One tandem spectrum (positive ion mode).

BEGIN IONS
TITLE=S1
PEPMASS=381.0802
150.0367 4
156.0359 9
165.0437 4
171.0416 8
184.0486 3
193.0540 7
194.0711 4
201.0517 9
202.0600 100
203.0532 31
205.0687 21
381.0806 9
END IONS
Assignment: The ion is C15H18NaO10+. A better scan would help confirm this. It comes off at 0.3 min.
Annotated peaks: 171.0416 C9H8NaO2+; 201.0517 C10H10NaO3+; 202.0600 C10H11NaO3+•; 381.0806 precursor

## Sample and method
Source given for the study: food metagenome
MS platform: maXis
Preparation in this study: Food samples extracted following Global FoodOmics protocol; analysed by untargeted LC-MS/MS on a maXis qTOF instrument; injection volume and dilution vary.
Material: asian pear, vons
Method: dilution 1x
Study: GFOP - subsets - Qemistree
Keywords: food, global foodomics
MassIVE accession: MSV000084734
